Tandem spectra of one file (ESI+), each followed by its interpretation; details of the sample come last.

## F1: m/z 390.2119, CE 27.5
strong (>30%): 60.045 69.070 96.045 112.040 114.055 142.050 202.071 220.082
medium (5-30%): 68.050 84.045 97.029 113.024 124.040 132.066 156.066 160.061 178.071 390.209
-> Ion formula probably C18H32NO8+.
Candidates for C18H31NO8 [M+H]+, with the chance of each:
CCCC(=O)NC1C(O)OC(COC(=O)CCC)C(OC(=O)CCC)C1O: 0.14
other: 0.86
Peaks:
390.209 = C18H32NO8+ precursor
220.082 = C8H14NO6+
202.071 = C8H12NO5+
178.071 = C6H12NO5+
160.061 = C6H10NO4+
156.066 = C7H10NO3+
142.050 = C6H8NO3+
132.066 = C5H10NO3+
124.040 = C6H6NO2+
114.055 = C5H8NO2+
113.024 = C5H5O3+
112.040 = C5H6NO2+
97.029 = C5H5O2+
96.045 = C5H6NO+
84.045 = C4H6NO+
69.070 = C5H9+
68.050 = C4H6N+
60.045 = C2H6NO+

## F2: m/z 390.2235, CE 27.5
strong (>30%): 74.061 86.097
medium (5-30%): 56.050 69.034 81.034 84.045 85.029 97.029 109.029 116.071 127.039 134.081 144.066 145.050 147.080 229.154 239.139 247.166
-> Ion formula probably C17H32N3O7+.
Peaks:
247.166 = C11H23N2O4+
239.139 = C12H19N2O3+
229.154 = C11H21N2O3+
145.050 = C6H9O4+
144.066 = C6H10NO3+
134.081 = C5H12NO3+
127.039 = C6H7O3+
116.071 = C5H10NO2+
109.029 = C6H5O2+
97.029 = C5H5O2+
86.097 = C5H12N+
85.029 = C4H5O2+
84.045 = C4H6NO+
81.034 = C5H5O+
74.061 = C3H8NO+
69.034 = C4H5O+
56.050 = C3H6N+

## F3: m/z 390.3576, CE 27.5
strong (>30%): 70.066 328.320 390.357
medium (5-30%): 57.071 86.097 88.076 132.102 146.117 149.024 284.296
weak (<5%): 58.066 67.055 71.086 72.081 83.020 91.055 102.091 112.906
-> Ion formula C22H48NO4+; adduct and structure open.
Peaks:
390.357 = C22H48NO4+ precursor
284.296 = C18H38NO+
146.117 = C7H16NO2+
132.102 = C6H14NO2+
102.091 = C5H12NO+
91.055 = C7H7+
88.076 = C4H10NO+
86.097 = C5H12N+
72.081 = C4H10N+
71.086 = C5H11+
70.066 = C4H8N+
67.055 = C5H7+
58.066 = C3H8N+
57.071 = C4H9+

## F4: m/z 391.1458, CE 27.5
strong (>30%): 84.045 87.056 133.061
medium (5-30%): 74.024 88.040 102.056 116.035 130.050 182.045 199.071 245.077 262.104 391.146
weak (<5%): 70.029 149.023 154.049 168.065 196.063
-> Ion C14H23N4O9+, likely [M+H]+ of C14H22N4O9; structure open.
Candidates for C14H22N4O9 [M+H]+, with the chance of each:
Glu-Glu-Asn, NC(=O)CC(NC(=O)C(CCC(=O)O)NC(=O)C(N)CCC(=O)O)C(=O)O: 0.13
NC(=O)CC(NC(=O)C(CCC(=O)O)NC(=O)CCC(N)C(=O)O)C(=O)O (in silico): 0.09
other: 0.78
Peaks:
391.146 = C14H23N4O9+ precursor
262.104 = C9H16N3O6+
245.077 = C9H13N2O6+
199.071 = C8H11N2O4+
182.045 = C8H8NO4+
168.065 = C8H10NO3+
154.049 = C7H8NO3+
149.023 = C8H5O3+
133.061 = C4H9N2O3+
130.050 = C5H8NO3+
116.035 = C4H6NO3+
102.056 = C4H8NO2+
88.040 = C3H6NO2+
87.056 = C3H7N2O+
84.045 = C4H6NO+
74.024 = C2H4NO2+
70.029 = C3H4NO+

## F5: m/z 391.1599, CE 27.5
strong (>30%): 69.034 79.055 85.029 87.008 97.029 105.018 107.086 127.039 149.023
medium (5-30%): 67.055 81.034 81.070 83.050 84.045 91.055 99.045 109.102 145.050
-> Losses from the precursor: C12H20O10 to 67.055. Fragments with one fitting formula: 145.050 C6H9O4+, 127.039 C6H7O3+, 109.102 C8H13+, 107.086 C8H11+, 105.018 C3H5O4+, 99.045 C5H7O2+, 97.029 C5H5O2+, 91.055 C7H7+, 87.008 C3H3O3+, 85.029 C4H5O2+, 84.045 C4H6NO+, 83.050 C5H7O+, 81.070 C6H9+, 81.034 C5H5O+, 79.055 C6H7+.

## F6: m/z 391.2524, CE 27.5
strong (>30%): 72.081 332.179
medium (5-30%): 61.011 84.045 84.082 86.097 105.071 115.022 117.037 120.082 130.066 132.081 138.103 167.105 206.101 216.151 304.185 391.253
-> Losses from the precursor: C3H9N to 332.179. Fragments with one fitting formula: 138.103 C7H12N3+, 132.081 C9H10N+, 130.066 C9H8N+.

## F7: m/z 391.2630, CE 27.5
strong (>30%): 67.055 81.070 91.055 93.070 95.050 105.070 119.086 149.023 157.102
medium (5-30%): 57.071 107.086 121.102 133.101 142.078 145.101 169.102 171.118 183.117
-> Fragments with one fitting formula: 171.118 C13H15+, 169.102 C13H13+, 157.102 C12H13+, 149.023 C8H5O3+, 145.101 C11H13+, 133.101 C10H13+, 121.102 C9H13+, 119.086 C9H11+, 107.086 C8H11+, 105.070 C8H9+, 95.050 C6H7O+, 93.070 C7H9+, 91.055 C7H7+, 81.070 C6H9+, 67.055 C5H7+. Formula candidates: C19H39N2O4S+, score 0.20.

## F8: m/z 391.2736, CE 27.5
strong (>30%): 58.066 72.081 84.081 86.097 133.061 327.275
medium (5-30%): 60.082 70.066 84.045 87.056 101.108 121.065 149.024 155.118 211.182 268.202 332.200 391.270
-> Losses from the precursor: C3H9N to 332.200. Fragments with one fitting formula: 155.118 C8H15N2O+, 121.065 C8H9O+, 101.108 C5H13N2+, 87.056 C3H7N2O+, 86.097 C5H12N+, 84.081 C5H10N+, 84.045 C4H6NO+, 72.081 C4H10N+, 70.066 C4H8N+.

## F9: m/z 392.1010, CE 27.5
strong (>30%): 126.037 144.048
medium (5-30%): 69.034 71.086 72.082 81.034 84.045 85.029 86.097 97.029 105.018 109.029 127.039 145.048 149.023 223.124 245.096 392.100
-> Formula candidates: C15H22NO9S+, score 0.90. If C15H22NO9S+: fragment formulas: 149.023 C8H5O3+, 144.048 C6H10NOS+, 126.037 C6H8NS+, 109.029 C6H5O2+, 105.018 C3H5O4+, 97.029 C5H5O2+, 86.097 C5H12N+, 85.029 C4H5O2+, 84.045 C4H6NO+, 81.034 C5H5O+, 72.082 C4H10N+, 71.086 C5H11+, 69.034 C4H5O+.

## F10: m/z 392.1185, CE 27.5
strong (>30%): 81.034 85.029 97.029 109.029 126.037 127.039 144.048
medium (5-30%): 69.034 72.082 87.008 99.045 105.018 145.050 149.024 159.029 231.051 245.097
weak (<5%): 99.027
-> Ion C15H22NO11+, likely [M+NH4]+ of C15H18O11; structure open.
Peaks:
231.051 = C9H11O7+
159.029 = C6H7O5+
149.024 = C8H5O3+
127.039 = C6H7O3+
109.029 = C6H5O2+
105.018 = C3H5O4+
99.045 = C5H7O2+
97.029 = C5H5O2+
87.008 = C3H3O3+
85.029 = C4H5O2+
81.034 = C5H5O+
69.034 = C4H5O+

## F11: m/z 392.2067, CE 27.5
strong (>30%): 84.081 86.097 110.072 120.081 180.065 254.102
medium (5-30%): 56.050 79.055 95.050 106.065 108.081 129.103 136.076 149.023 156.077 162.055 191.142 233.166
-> Ion formula probably C21H30NO6+.
Peaks:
254.102 = C12H16NO5+
180.065 = C9H10NO3+
162.055 = C9H8NO2+
149.023 = C8H5O3+
136.076 = C8H10NO+
120.081 = C8H10N+
108.081 = C7H10N+
106.065 = C7H8N+
95.050 = C6H7O+
86.097 = C5H12N+
84.081 = C5H10N+
79.055 = C6H7+
56.050 = C3H6N+

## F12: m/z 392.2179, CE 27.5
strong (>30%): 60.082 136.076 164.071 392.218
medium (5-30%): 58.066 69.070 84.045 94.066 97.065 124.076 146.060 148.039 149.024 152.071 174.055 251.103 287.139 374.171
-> Ion formula probably C20H30N3O5+.
Peaks:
392.218 = C20H30N3O5+ precursor
287.139 = C16H19N2O3+
251.103 = C12H15N2O4+
174.055 = C10H8NO2+
164.071 = C9H10NO2+
152.071 = C8H10NO2+
149.024 = C8H5O3+
148.039 = C8H6NO2+
146.060 = C9H8NO+
136.076 = C8H10NO+
124.076 = C7H10NO+
97.065 = C6H9O+
94.066 = C6H8N+
84.045 = C4H6NO+
69.070 = C5H9+
60.082 = C3H10N+
58.066 = C3H8N+

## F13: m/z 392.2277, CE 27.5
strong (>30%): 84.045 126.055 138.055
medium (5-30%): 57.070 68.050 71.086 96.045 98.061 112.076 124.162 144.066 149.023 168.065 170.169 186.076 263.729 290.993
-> Fragments with one fitting formula: 149.023 C8H5O3+, 144.066 C6H10NO3+, 138.055 C7H8NO2+, 126.055 C6H8NO2+, 112.076 C6H10NO+, 98.061 C5H8NO+, 96.045 C5H6NO+, 84.045 C4H6NO+, 57.070 C4H9+.

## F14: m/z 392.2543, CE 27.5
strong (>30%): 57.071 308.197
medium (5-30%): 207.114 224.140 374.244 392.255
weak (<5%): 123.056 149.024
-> Ion C21H34N3O4+, likely [M+H]+ of C21H33N3O4; structure open.
Candidates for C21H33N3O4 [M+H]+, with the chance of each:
CC(C)(C)C(=O)Nc1cc(NC(=O)C(C)(C)C)c(O)c(NC(=O)C(C)(C)C)c1 (in silico): 0.19
other: 0.81
Peaks:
392.255 = C21H34N3O4+ precursor
374.244 = C21H32N3O3+ (loss of H2O)
308.197 = C16H26N3O3+ (loss of C5H8O)
224.140 = C11H18N3O2+
207.114 = C11H15N2O2+
149.024 = C8H5O3+
123.056 = C6H7N2O+
57.071 = C4H9+

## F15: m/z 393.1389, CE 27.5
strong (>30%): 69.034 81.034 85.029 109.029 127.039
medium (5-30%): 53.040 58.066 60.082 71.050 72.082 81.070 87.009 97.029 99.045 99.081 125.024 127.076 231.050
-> Losses from the precursor: C12H20O10 to 69.034. Fragments with one fitting formula: 127.076 C7H11O2+, 127.039 C6H7O3+, 125.024 C6H5O3+, 109.029 C6H5O2+, 99.081 C6H11O+, 99.045 C5H7O2+, 97.029 C5H5O2+, 85.029 C4H5O2+, 81.070 C6H9+, 81.034 C5H5O+.

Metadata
Species named by the depositors: Physcomitrium patens
Acquired on: Q Exactive
Title: Reference metabolome of Physcomitrium patens, several tissues, redundant spectra removed
